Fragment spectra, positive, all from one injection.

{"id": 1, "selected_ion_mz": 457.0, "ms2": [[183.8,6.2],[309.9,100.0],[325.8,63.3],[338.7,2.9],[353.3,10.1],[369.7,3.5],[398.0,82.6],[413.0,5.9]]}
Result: Likely inorganic or metal-containing ion. Elutes at 1.5 min.

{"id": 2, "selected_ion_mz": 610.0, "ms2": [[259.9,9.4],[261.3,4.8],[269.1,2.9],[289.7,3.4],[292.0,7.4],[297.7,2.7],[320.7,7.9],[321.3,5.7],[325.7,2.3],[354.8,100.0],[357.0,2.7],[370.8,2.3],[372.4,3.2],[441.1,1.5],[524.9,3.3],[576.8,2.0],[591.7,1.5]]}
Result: Likely inorganic or metal-containing ion. Elutes at 19.6 min.

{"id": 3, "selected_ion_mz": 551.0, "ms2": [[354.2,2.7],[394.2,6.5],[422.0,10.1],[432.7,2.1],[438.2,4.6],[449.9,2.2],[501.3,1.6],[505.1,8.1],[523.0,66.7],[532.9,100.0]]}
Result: Likely inorganic or metal-containing ion. Elutes at 11.8 min.

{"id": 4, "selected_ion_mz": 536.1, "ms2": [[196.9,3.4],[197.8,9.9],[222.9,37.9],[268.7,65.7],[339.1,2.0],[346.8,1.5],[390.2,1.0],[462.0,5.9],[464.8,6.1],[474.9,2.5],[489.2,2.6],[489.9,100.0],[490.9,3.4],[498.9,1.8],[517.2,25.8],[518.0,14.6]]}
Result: Likely inorganic or metal-containing ion. Elutes at 12.9 min.

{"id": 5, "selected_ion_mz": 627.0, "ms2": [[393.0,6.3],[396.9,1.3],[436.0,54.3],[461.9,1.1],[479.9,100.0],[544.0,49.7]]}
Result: Likely inorganic or metal-containing ion. Elutes at 10.5 min.

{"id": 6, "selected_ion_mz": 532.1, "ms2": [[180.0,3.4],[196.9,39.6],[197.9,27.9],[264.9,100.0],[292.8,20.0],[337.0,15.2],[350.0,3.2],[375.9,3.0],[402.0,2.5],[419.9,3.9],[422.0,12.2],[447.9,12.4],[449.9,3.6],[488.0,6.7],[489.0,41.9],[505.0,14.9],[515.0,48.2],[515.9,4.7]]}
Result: Likely inorganic or metal-containing ion. Elutes at 14.6 min.

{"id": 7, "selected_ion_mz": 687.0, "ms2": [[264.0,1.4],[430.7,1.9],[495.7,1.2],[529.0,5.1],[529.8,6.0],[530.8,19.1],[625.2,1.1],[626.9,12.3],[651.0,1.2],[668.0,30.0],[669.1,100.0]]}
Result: Likely inorganic or metal-containing ion. Elutes at 9.1 min.

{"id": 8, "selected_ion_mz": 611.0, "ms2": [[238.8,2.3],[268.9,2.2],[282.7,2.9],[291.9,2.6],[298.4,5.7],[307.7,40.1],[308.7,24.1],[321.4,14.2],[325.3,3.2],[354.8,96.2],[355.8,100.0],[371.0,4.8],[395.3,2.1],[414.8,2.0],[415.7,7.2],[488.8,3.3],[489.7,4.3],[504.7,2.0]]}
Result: Likely inorganic or metal-containing ion. Elutes at 19.7 min.

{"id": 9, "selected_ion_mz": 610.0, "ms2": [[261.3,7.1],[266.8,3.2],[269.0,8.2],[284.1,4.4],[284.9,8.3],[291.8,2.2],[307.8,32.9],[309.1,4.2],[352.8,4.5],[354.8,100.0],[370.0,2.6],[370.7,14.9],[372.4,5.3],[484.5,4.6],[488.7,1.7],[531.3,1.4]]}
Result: Likely inorganic or metal-containing ion. Elutes at 19.6 min.

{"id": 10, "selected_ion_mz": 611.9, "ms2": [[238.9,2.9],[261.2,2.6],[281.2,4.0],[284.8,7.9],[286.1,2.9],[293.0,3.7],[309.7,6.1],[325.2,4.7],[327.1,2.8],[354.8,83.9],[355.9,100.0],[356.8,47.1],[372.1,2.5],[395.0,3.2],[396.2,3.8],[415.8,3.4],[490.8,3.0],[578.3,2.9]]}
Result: Likely inorganic or metal-containing ion. Elutes at 19.9 min.

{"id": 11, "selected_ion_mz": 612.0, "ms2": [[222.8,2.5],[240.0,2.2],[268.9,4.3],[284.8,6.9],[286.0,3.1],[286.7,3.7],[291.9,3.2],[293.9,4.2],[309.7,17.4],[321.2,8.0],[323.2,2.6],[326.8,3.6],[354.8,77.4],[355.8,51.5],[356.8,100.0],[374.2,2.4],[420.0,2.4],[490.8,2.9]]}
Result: Likely inorganic or metal-containing ion. Elutes at 19.8 min.

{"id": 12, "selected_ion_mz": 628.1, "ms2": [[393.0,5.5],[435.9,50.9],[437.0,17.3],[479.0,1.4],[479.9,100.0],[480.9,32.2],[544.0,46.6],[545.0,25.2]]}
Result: Likely inorganic or metal-containing ion. Elutes at 10.6 min.

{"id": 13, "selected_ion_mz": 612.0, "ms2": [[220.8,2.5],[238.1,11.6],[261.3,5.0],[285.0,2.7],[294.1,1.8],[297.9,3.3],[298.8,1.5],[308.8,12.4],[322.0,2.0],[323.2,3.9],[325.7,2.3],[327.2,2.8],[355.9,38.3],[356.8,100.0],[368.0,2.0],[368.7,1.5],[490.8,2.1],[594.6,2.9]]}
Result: Likely inorganic or metal-containing ion. Elutes at 19.9 min.

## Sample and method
Organism: Microcystis aeruginosa
Acquired on: LCQ Classic
Project: Microcystis aeruginosa
